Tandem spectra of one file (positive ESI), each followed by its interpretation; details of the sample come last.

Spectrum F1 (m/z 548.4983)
1. 475.4120 ... 100 [C31H55O3+ (loss of C4H11N)]
2. 548.5020 ... 92 [C35H66NO3+ precursor]
3. 419.3526 ... 52 [C27H47O3+]
4. 149.0591 ... 49 [C9H9O2+]
5. 167.0695 ... 18 [C9H11O3+]
6. 107.0509 ... 17
7. 163.1122 ... 16 [C11H15O+]
8. 205.1185 ... 11
9. 531.4031 ... 11
10. 451.3693 ... 9
11. 102.1270 ... 8
12. 489.2475 ... 8
13. 468.3811 ... 7
14. 531.4802 ... 6 [C35H63O3+ (loss of NH3)]
15. 359.3299 ... 5 [C25H43O+]
16. 475.3878 ... 5
17. 105.0043 ... 4
18. 88.1147 ... 3
-> Likely Irganox 1076, CCCCCCCCCCCCCCCCCCOC(=O)CCc1cc(C(C)(C)C)c(O)c(C(C)(C)C)c1 or a close isomer (C35H62O3, [M+NH4]+). Likely class: Fatty Acyls. (p = 0.85). Retention 11.2 min.
Candidates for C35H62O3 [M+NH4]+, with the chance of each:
- Irganox 1076, CCCCCCCCCCCCCCCCCCOC(=O)CCc1cc(C(C)(C)C)c(O)c(C(C)(C)C)c1 (0.38)
- octadecyl 3-(2,3-ditert-butyl-4-hydroxyphenyl)propanoate, CCCCCCCCCCCCCCCCCCOC(=O)CCc1ccc(O)c(C(C)(C)C)c1C(C)(C)C (0.03)
- something else (0.59)

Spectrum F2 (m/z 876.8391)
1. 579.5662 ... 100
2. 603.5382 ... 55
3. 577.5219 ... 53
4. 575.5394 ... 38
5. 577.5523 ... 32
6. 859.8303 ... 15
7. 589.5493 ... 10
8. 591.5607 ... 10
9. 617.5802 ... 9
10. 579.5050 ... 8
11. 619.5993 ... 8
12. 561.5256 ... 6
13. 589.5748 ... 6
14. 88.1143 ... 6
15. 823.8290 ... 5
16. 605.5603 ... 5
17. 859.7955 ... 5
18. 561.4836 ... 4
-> Ion formula probably C56H110NO5+. A better scan would help confirm this. Retention 11.1 min.

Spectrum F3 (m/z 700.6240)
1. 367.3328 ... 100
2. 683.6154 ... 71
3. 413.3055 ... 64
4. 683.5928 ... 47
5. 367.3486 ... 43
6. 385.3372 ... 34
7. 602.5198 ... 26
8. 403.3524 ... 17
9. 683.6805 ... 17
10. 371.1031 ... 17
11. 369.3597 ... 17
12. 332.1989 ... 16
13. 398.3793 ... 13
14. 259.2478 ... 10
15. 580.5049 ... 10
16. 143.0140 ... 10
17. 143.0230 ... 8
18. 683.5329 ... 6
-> Ion formula probably C45H82NO4+. This ion alone may not settle the call. Retention 9.9 min.

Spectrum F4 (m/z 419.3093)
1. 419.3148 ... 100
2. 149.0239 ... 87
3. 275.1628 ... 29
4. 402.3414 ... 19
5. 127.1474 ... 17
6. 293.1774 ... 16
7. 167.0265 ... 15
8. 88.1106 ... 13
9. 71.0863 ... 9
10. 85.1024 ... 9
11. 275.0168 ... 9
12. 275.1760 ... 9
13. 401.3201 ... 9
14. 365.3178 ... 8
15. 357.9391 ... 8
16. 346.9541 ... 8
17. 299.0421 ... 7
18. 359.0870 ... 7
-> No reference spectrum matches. Formula: undetermined. By mass alone: 127.1474 C9H19+, 85.1024 C6H13+, 71.0863 C5H11+. Retention 11.6 min.

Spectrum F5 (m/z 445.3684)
1. 445.3671 ... 100 [C29H49O3+ precursor]
2. 417.3701 ... 18 [C28H49O2+ (loss of CO)]
3. 427.3627 ... 13
4. 385.3451 ... 7 [C27H45O+ (loss of C2H4O2)]
5. 139.0741 ... 7
6. 307.3005 ... 7 [C21H39O+]
7. 403.3570 ... 6 [C27H47O2+ (loss of C2H2O)]
8. 428.3572 ... 6
9. 289.2902 ... 5 [C21H37+]
10. 305.2481 ... 5 [C20H33O2+]
11. 277.2144 ... 4 [C18H29O2+]
12. 333.2538 ... 4
13. 95.0857 ... 3 [C7H11+]
14. 263.1697 ... 3
15. 185.1243 ... 3
16. 177.0962 ... 2
17. 193.0861 ... 2 [C11H13O3+]
18. 189.1249 ... 2
-> Ion formula probably C29H49O3+. (p = 0.80). Retention 11.3 min.

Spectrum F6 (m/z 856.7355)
1. 856.7373 ... 100 [C54H98NO6+ precursor]
2. 838.7964 ... 10
3. 839.7075 ... 9 [C54H95O6+ (loss of NH3)]
4. 535.4736 ... 8 [C34H63O4+]
5. 559.4673 ... 8
6. 547.4631 ... 8 [C34H61NO4+•]
7. 601.5278 ... 6
8. 561.4899 ... 6 [C36H65O4+]
9. 761.5015 ... 4
10. 599.4999 ... 4 [C39H67O4+]
11. 791.5585 ... 4
12. 573.4777 ... 3 [C36H63NO4+•]
13. 839.7311 ... 3 [C54H97NO5+•]
14. 597.5007 ... 3
15. 537.4886 ... 3 [C34H65O4+]
16. 575.4982 ... 3
17. 597.4678 ... 2
18. 287.2430 ... 2
-> Ion formula probably C54H98NO6+. Likely class: Glycerolipids. (p = 0.87). Retention 10.0 min.

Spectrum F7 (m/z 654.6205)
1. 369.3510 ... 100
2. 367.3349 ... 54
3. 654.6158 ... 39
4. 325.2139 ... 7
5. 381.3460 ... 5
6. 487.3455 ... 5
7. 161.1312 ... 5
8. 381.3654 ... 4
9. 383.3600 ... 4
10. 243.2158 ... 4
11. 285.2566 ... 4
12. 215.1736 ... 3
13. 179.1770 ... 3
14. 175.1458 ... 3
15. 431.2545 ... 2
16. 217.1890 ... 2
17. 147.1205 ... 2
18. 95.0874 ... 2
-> Ion formula probably C42H81NNaO2+. This ion alone may not settle the call. (p = 0.63). Retention 10.9 min.

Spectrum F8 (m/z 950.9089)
1. 950.9068 ... 100 [C60H120NO6+ precursor]
2. 102.1283 ... 24
3. 879.7670 ... 2
4. 915.7510 ... 2
5. 947.8621 ... 2
6. 88.1139 ... 1
7. 605.5842 ... 1 [C40H77O3+]
-> Ion formula probably C60H120NO6+. (p = 0.66). Retention 11.0 min.

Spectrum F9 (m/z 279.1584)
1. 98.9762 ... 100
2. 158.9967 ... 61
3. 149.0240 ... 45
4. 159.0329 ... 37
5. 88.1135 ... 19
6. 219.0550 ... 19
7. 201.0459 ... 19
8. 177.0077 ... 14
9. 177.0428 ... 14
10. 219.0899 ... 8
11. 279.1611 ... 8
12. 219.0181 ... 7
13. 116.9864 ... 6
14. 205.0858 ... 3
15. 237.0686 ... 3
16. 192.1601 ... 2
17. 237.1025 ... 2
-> Probably not a sample metabolite as such: calcium adduct ion, CaC10H27N2O4+. (p = 0.73). Retention 11.1 min.

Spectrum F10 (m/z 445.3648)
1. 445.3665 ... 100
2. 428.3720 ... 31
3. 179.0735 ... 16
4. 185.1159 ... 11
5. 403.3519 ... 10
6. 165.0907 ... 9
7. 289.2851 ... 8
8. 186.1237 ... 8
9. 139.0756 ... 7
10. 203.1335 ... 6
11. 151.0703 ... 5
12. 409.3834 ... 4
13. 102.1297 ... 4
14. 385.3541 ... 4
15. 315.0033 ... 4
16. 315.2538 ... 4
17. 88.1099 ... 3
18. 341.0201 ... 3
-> Ion formula probably C29H49O3+. A better scan would help confirm this. Retention 10.0 min.

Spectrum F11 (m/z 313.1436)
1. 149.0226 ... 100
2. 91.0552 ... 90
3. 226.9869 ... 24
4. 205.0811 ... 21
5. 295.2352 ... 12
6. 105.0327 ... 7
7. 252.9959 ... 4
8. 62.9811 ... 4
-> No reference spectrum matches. Tentative formulas, best first: C19H21O4+, score 0.80. The first would be C19H20O4 as [M+H]+. Under C19H21O4+: fragment formulas: 149.0226 C8H5O3+, 105.0327 C7H5O+, 91.0552 C7H7+. Retention 11.7 min.

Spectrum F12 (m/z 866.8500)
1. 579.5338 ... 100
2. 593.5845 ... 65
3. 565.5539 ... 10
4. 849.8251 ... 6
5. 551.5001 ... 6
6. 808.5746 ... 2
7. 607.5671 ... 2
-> Ion formula probably C55H112NO5+. A better scan would help confirm this. Retention 11.5 min.

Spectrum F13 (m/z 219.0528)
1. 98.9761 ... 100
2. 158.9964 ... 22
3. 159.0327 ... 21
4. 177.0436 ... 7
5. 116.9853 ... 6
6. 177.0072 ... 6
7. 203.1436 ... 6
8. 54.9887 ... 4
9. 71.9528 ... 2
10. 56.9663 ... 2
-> Reads as metal adduct ion. (p = 0.60). Retention 11.4 min.

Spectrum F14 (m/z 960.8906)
1. 960.8889 ... 100 [C61H118NO6+ precursor]
2. 102.1283 ... 15
3. 943.7889 ... 9
4. 925.7906 ... 5
5. 88.1133 ... 3
6. 673.5158 ... 2
7. 942.9186 ... 1
8. 925.9390 ... 1
9. 691.5051 ... 1
10. 687.5701 ... 1
11. 369.3510 ... 1 [C27H45+]
12. 575.5035 ... 1 [C37H67O4+]
13. 943.8909 ... 1
14. 943.9343 ... 1
15. 60.0825 ... 1
16. 925.8192 ... 1
17. 957.7928 ... 1
-> Ion formula probably C61H118NO6+. A better scan would help confirm this. (p = 0.84). Retention 10.7 min.

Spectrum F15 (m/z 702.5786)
1. 369.3528 ... 100 [C27H45+]
2. 685.5521 ... 80 [C47H73O3+ (loss of NH3)]
3. 702.5813 ... 37 [C47H76NO3+ precursor]
4. 147.1170 ... 7 [C11H15+]
5. 243.2073 ... 6
6. 383.3644 ... 5
7. 215.1665 ... 3
8. 381.3533 ... 3
9. 161.1383 ... 3
10. 203.1840 ... 3
11. 135.1178 ... 3
12. 382.3584 ... 3
13. 371.1062 ... 3
14. 257.2261 ... 3
15. 179.1858 ... 2
16. 367.3393 ... 2
17. 175.1487 ... 2
-> A weak lead: CE 20:6;O, C47H72O3, [M+NH4]+. (p = 0.58). Retention 10.3 min.

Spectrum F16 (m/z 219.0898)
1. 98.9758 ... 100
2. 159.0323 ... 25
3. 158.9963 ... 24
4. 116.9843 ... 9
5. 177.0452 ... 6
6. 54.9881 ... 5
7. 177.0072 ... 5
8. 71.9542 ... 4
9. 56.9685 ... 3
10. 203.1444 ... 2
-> Reads as metal adduct ion. (p = 0.71). Retention 11.8 min.

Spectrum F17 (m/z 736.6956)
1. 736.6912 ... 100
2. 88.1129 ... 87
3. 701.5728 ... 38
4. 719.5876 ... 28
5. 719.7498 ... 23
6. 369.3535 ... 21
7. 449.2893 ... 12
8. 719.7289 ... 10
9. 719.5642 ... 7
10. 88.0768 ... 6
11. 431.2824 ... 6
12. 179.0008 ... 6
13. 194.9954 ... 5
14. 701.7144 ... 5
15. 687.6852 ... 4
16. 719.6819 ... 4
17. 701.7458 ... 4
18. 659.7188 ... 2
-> Composition C50H90NO2+; not identified further. Retention 10.8 min.

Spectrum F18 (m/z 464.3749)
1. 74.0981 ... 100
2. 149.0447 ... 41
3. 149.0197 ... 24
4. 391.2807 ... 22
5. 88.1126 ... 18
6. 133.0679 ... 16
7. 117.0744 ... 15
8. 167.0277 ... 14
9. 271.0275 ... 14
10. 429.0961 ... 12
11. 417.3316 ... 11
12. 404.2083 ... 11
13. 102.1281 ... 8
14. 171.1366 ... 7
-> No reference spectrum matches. Formula: undetermined. By mass alone: 102.1281 C6H16N+, 88.1126 C5H14N+. Retention 10.1 min.

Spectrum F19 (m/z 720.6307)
1. 383.3659 ... 100 [C28H47+]
2. 369.3524 ... 82 [C27H45+]
3. 579.5366 ... 70 [C40H69NO+•]
4. 703.7295 ... 33
5. 391.2944 ... 15
6. 303.2284 ... 12
7. 529.4708 ... 10
8. 579.5044 ... 10 [C39H65NO2+•]
9. 367.3341 ... 8 [C27H43+]
10. 201.1700 ... 8
11. 313.1414 ... 7
12. 529.4458 ... 7
13. 296.2973 ... 6
14. 184.0749 ... 6 [C12H10NO+]
15. 703.7920 ... 6
16. 381.3473 ... 5
17. 671.5848 ... 5
18. 671.6055 ... 5
-> Ion formula probably C48H82NO3+. Likely class: Steroids and steroid derivatives. A better scan would help confirm this. (p = 0.86). Retention 10.0 min.

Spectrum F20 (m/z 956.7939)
1. 939.7628 ... 100 [C59H103O8+ (loss of NH3)]
2. 102.1285 ... 59
3. 631.5308 ... 10 [C40H71O5+]
4. 291.2313 ... 8 [C19H31O2+]
5. 652.6017 ... 7 [C44H78NO2+]
6. 655.4890 ... 5 [C41H67O6+]
7. 575.4954 ... 3
8. 369.3531 ... 2
-> Ion formula probably C59H106NO8+. (p = 0.75). Retention 10.3 min.

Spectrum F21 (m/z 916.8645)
1. 916.8710 ... 100 [C59H114NO5+ precursor]
2. 619.6008 ... 96 [C41H79O3+]
3. 545.4542 ... 33
4. 601.5205 ... 31
5. 899.9433 ... 25
6. 617.6005 ... 23
7. 617.5734 ... 22 [C40H75NO3+•]
8. 643.6018 ... 19 [C43H79O3+]
9. 369.3538 ... 16 [C27H45+]
10. 593.5948 ... 13
11. 899.8120 ... 12
12. 621.6125 ... 12
13. 589.5524 ... 9 [C39H73O3+]
14. 529.4736 ... 9
15. 899.8430 ... 8 [C59H111O5+ (loss of NH3)]
16. 645.6281 ... 8
17. 531.4434 ... 6
18. 899.8670 ... 6
-> Ion formula probably C59H114NO5+. (p = 0.62). Retention 11.3 min.

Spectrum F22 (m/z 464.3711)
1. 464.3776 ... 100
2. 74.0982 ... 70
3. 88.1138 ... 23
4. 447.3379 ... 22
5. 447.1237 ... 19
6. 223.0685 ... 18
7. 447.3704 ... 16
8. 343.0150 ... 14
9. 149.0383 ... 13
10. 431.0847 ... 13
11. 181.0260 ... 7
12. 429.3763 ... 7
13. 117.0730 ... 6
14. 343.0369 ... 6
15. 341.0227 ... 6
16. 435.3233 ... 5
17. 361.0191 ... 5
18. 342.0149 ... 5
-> Ion formula probably C28H50NO4+. A better scan would help confirm this. Retention 11.7 min.

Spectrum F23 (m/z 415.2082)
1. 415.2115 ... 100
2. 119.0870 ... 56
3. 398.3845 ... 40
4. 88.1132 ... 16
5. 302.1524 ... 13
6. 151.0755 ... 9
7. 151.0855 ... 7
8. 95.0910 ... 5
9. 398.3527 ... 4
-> Ion formula probably C22H32NaO6+. Retention 11.3 min.

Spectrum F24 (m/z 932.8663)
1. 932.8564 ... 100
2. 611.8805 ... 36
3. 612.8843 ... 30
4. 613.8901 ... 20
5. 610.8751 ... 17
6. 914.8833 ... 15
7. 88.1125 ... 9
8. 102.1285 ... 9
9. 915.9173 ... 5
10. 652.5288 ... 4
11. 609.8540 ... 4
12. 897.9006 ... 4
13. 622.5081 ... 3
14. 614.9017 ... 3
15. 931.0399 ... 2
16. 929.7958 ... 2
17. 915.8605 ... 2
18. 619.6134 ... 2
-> Ion formula probably C59H114NO6+. A better scan would help confirm this. Retention 10.5 min.

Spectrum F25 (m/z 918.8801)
1. 918.8845 ... 100 [C59H116NO5+ precursor]
2. 619.6012 ... 78 [C41H79O3+]
3. 591.5695 ... 45 [C39H75O3+]
4. 645.6169 ... 33 [C43H81O3+]
5. 901.8512 ... 20
6. 621.6179 ... 15 [C41H81O3+]
7. 617.5841 ... 12 [C41H77O3+]
8. 603.5293 ... 6
9. 577.5182 ... 5 [C37H69O4+]
10. 633.5801 ... 5 [C41H77O4+]
11. 563.5278 ... 4
12. 589.5525 ... 4 [C39H73O3+]
13. 631.5721 ... 3
14. 613.8918 ... 3
15. 659.6037 ... 3
16. 647.6237 ... 3
17. 575.4965 ... 2
18. 535.5144 ... 2
-> Ion formula probably C59H116NO5+. (p = 0.54). Retention 11.5 min.

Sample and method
Species: Rattus norvegicus
Treatment: caloric restriction 40%
Time: 52 weeks of diet
Material: plasma
Genotype: high capacity runner
Method: reversed phase LC-QTOF
Feeding state: Fast
Study: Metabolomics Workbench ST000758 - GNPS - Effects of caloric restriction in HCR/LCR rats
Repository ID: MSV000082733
